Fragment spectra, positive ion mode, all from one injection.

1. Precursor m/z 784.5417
very strong, above 70% of base peak:
184.072
medium, 10-30%:
122.096 [C8H12N+] 124.087
weak, below 10%:
123.098 125.082 146.981 185.076 782.567
Annotation: A weak lead: PS O-37:4, C43H78NO9P, [M+H]+. Estimated probability 0.65. Elutes at 13.1 min.

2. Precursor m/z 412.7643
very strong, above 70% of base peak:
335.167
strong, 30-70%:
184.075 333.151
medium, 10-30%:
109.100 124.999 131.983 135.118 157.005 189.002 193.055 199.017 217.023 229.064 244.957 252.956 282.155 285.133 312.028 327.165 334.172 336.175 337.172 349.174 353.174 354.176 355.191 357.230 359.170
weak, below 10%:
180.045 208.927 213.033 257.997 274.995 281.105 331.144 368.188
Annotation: Low-mass fragments fit 135.118 C10H15+. Elutes at 13.4 min.

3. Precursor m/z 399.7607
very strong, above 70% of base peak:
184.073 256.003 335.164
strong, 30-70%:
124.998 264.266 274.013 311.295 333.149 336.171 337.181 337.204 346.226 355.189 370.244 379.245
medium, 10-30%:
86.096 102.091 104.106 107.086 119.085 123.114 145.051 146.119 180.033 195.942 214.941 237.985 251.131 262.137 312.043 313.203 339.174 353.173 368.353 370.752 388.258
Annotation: Low-mass fragments fit 107.086 C8H11+, 104.106 C5H14NO+, 86.096 C5H12N+. Possible markers: 104.106 (choline). Elutes at 13.4 min.

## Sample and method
Sample origin: Homo sapiens
Mass spectrometer: maXis
Material: sputum
Extract: ethyl acetate and methanol
Clinical group: cystic fibrosis
Method: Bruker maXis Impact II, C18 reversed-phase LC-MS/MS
Data set: Longitudinal CF Sputum Samples
